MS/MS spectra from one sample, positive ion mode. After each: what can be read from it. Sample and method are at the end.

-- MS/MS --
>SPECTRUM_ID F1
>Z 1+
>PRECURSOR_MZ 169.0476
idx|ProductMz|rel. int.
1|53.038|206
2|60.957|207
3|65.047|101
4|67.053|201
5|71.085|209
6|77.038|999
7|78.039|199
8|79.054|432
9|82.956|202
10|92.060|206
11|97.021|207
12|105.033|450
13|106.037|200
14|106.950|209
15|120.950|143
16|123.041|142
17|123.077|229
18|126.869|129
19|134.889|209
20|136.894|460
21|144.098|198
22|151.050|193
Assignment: C8H9O4+; most likely C8H8O4 as [M+H]+. No structure assigned. Some main peaks are unassigned, so the spectrum may be mixed. Retention 6.3 min.

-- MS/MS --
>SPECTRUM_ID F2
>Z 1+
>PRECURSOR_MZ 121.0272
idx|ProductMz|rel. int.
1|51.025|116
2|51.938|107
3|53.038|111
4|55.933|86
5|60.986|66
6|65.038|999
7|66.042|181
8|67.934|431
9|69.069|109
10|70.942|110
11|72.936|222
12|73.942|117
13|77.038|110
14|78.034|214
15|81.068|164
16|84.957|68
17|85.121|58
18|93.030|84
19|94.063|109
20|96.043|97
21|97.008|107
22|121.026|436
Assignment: C7H5O2+; most likely C7H4O2 as [M+H]+. No structure assigned. Some main peaks are unassigned, so the spectrum may be mixed. Retention 8.1 min.

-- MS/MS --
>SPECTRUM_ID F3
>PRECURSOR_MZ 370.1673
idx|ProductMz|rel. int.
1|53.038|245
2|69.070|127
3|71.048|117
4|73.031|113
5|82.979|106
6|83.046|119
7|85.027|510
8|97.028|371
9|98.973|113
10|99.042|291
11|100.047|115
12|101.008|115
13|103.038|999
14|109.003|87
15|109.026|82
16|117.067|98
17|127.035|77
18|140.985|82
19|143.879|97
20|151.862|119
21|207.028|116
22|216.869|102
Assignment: Best ion formula, uncertain: C14H28NO10+. Retention 5.1 min.
Peak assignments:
53.038 C4H5+
69.070 C5H9+
71.048 C4H7O+
85.027 C4H5O2+
97.028 C5H5O2+
103.038 C4H7O3+

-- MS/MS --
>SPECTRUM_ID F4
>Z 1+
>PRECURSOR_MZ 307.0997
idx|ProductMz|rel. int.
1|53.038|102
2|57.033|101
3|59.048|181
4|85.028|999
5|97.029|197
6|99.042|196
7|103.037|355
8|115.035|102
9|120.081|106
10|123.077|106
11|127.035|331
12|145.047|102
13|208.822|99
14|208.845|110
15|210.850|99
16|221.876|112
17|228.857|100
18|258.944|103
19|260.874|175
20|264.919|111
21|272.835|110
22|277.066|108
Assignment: Precursor loses C6H10O5 to 145.047. Low-mass fragments fit 103.037 C4H7O3+, 85.028 C4H5O2+, 59.048 C3H7O+, 57.033 C3H5O+, 53.038 C4H5+. Retention 5.8 min.

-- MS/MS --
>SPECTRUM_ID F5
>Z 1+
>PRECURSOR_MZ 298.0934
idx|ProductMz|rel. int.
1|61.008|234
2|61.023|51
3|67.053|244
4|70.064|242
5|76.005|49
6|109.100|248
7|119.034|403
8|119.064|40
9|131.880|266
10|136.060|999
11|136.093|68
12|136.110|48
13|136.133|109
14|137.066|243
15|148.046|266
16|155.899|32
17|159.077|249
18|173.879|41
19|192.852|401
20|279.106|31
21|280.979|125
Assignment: Best ion formula, uncertain: C11H16N5O3S+. Retention 6.4 min.
Peak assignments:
67.053 C5H7+
70.064 C4H8N+
109.100 C8H13+
119.034 C5H3N4+
119.064 C4H11N2S+
136.060 C5H6N5+
136.110 C9H14N+
159.077 C9H9N3+•
Ranked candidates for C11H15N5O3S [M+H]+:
5'-methylthioadenosine, CSCC1OC(n2cnc3c(N)ncnc32)C(O)C1O, p=17%
other, p=83%

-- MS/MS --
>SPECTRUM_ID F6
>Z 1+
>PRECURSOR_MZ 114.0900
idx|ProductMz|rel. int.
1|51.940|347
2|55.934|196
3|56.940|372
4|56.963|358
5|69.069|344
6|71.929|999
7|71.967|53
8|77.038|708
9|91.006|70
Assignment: Best ion formula, uncertain: C6H12NO+. A better scan would help confirm this. Some main peaks are unassigned, so the spectrum may be mixed. Retention 11.1 min.

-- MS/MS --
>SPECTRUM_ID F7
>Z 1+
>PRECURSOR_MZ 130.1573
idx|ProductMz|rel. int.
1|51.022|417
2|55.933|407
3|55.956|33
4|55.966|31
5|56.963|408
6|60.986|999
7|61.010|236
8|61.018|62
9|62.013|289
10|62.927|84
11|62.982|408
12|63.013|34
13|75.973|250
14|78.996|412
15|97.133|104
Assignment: Best ion formula, uncertain: C8H20N+. A better scan would help confirm this. Some main peaks are unassigned, so the spectrum may be mixed. Retention 8.2 min.

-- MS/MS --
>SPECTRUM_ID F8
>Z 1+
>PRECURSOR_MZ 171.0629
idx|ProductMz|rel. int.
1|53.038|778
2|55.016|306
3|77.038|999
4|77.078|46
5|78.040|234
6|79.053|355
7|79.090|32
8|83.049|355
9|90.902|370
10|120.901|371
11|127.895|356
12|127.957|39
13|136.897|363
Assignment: Low-mass fragments fit 83.049 C5H7O+, 79.053 C6H7+, 53.038 C4H5+. Retention 4.6 min.

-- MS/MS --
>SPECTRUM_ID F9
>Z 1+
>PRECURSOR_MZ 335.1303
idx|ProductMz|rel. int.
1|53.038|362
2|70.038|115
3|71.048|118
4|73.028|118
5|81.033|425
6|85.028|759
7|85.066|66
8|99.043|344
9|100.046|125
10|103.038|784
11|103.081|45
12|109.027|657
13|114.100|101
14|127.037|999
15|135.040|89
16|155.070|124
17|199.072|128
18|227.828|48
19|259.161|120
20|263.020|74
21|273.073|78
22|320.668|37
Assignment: C14H23O9+; most likely C14H22O9 as [M+H]+. No structure assigned. A better scan would help confirm this. Retention 5.0 min.
Peak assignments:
53.038 C4H5+
71.048 C4H7O+
73.028 C3H5O2+
81.033 C5H5O+
85.028 C4H5O2+
99.043 C5H7O2+
103.038 C4H7O3+
109.027 C6H5O2+
127.037 C6H7O3+

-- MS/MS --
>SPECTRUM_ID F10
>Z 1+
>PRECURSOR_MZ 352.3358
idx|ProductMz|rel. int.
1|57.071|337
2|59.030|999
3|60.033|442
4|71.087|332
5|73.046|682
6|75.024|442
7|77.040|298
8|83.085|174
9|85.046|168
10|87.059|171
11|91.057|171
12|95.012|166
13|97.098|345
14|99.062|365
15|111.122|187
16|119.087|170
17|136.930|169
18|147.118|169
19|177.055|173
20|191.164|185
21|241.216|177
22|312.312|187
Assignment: Low-mass fragments fit 95.012 C5H3O2+, 83.085 C6H11+. Retention 4.5 min.

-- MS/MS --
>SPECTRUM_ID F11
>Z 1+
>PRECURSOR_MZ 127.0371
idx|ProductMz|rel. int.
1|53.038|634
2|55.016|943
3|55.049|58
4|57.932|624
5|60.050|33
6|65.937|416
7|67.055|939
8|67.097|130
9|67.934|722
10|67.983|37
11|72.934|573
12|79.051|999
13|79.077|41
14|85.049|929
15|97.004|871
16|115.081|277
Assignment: Best ion formula, uncertain: C6H7O3+. A better scan would help confirm this. Some main peaks are unassigned, so the spectrum may be mixed. Retention 5.2 min.

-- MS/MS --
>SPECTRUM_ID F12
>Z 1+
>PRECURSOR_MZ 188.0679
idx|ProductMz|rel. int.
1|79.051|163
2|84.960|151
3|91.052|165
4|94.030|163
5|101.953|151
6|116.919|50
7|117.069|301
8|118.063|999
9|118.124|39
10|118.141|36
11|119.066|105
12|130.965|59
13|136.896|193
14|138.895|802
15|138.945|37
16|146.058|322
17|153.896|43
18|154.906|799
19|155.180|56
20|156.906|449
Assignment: The ion is C11H10NO2+. A better scan would help confirm this. Some main peaks are unassigned, so the spectrum may be mixed. Retention 7.1 min.

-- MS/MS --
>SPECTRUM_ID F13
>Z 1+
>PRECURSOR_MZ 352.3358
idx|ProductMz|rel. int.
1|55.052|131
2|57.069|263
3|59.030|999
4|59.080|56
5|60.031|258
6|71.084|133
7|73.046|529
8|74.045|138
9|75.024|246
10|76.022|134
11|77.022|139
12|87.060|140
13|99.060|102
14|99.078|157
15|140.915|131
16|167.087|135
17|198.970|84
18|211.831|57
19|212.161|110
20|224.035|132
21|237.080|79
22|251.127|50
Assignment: Low-mass fragments fit 71.084 C5H11+, 57.069 C4H9+. Retention 8.7 min.

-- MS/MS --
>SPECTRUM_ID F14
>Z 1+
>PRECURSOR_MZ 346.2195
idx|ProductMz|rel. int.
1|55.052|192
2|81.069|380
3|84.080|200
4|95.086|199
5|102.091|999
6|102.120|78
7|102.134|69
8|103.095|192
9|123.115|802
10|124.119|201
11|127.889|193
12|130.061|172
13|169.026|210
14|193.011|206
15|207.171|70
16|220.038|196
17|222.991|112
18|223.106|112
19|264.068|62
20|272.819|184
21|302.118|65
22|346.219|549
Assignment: Best ion formula, uncertain: C17H32NO6+. The call may need more than this one scan. Retention 7.2 min.
Peak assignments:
81.069 C6H9+
84.080 C5H10N+
95.086 C7H11+
102.091 C5H12NO+
123.115 C9H15+
346.219 C17H32NO6+ (precursor)
Ranked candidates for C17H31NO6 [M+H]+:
CC1(C)CC(O)CC(C)(C)N1CCOC(=O)CCC(=O)OCCO (in silico), p=12%
COC(=O)CC(OCCN1C(C)(C)CC(O)CC1(C)C)C(=O)OC, p=4%
other, p=84%

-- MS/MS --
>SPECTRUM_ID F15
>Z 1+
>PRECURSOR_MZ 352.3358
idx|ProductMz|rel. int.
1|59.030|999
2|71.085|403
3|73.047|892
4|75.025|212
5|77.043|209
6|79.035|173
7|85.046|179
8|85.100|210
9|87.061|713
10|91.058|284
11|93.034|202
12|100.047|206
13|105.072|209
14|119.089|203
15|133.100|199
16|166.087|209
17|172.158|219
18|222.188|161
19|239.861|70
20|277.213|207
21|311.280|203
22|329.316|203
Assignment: Low-mass fragments fit 133.100 C10H13+, 85.100 C6H13+, 71.085 C5H11+. Retention 11.6 min.

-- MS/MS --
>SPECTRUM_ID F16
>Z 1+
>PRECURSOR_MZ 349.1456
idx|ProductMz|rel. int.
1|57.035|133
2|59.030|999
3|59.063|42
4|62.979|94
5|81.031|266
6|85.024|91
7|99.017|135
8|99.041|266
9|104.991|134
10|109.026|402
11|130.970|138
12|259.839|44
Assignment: Best ion formula, uncertain: C15H25O9+. A better scan would help confirm this. Some main peaks are unassigned, so the spectrum may be mixed. Retention 11.5 min.

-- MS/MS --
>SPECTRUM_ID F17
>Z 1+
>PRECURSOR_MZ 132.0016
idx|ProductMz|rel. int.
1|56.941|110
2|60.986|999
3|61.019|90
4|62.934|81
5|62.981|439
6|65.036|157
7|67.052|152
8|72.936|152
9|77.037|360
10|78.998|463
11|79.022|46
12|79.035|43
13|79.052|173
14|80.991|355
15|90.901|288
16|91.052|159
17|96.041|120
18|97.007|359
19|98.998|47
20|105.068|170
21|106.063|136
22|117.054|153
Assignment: Likely inorganic or metal-containing ion. A better scan would help confirm this. Retention 8.0 min.

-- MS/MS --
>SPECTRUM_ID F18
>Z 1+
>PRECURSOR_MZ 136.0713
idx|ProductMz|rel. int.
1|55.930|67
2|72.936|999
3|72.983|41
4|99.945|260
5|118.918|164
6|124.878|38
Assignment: Best ion formula, uncertain: C6H11NNaO+. Another ion of the same compound would help confirm this. Some main peaks are unassigned, so the spectrum may be mixed. Retention 5.8 min.

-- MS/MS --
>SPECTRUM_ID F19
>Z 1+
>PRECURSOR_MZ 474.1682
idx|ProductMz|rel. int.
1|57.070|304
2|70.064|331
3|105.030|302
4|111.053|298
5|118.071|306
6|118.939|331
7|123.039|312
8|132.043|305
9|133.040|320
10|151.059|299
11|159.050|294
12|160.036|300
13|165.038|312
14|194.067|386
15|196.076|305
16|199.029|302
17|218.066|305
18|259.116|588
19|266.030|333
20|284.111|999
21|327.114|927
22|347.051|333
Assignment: C20H24N7O7+; most likely C20H23N7O7 as [M+H]+. No structure assigned. A better scan would help confirm this. Retention 7.3 min.
Peak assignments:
57.070 C4H9+
70.064 C4H8N+
105.030 C5H3N3+•
111.053 C5H7N2O+
123.039 C2H7N2O4+
132.043 C8H6NO+
159.050 C4H7N4O3+
165.038 C5H9O6+
194.067 C9H10N2O3+•
218.066 C9H8N5O2+
Ranked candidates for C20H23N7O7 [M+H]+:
Folinic acid, Nc1nc(=O)c2c([nH]1)NCC(CNc1ccc(C(=O)NC(CCC(=O)O)C(=O)O)cc1)N2C=O, p=30%
CN1C(=O)c2nc(N)nc(=O)n2CC1CNc1ccc(C(=O)NC(CCC(=O)O)C(=O)O)cc1, p=18%
Nc1nc(O)c2c(n1)NC(CNc1ccc(C(=O)NC(CCC(=O)O)C(=O)O)cc1)CN2C=O, p=6%
Nc1nc2c(c(=O)n1C=O)NC(CNc1ccc(C(=O)NC(CCC(=O)O)C(=O)O)cc1)CN2, p=4%
other, p=42%

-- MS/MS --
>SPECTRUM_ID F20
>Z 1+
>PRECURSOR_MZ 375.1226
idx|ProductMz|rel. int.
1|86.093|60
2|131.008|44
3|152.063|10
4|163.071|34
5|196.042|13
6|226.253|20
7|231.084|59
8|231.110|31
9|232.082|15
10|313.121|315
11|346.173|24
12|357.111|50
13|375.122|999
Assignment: Best ion formula, uncertain: C14H24NaO10+. A better scan would help confirm this. Retention 5.1 min.

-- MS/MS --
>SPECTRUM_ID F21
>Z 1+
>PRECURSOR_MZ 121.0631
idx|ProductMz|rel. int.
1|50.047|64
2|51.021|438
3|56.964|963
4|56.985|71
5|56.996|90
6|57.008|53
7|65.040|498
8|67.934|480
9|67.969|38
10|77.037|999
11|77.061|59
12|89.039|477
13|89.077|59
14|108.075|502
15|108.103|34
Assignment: Best ion formula, uncertain: C8H9O+. A better scan would help confirm this. Some main peaks are unassigned, so the spectrum may be mixed. Retention 6.9 min.

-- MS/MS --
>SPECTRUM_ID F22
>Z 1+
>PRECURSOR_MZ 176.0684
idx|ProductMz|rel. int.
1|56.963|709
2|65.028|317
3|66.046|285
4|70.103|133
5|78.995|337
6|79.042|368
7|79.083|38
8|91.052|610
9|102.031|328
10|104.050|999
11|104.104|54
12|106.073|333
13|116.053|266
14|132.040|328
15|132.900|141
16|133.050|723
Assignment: Best ion formula, uncertain: C10H10NO2+. A better scan would help confirm this. Some main peaks are unassigned, so the spectrum may be mixed. Retention 6.6 min.

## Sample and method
Organism or sample type: Brachypodium distachyon
Mass spectrometer: 6520 Quadrupole Time-of-Flight LC/MS
Study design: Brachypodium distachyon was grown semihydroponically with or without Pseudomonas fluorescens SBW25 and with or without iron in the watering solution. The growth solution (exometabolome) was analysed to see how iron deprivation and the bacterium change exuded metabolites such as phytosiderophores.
Material: plant growth solution
Strain: Bd21 and SBW25
Study: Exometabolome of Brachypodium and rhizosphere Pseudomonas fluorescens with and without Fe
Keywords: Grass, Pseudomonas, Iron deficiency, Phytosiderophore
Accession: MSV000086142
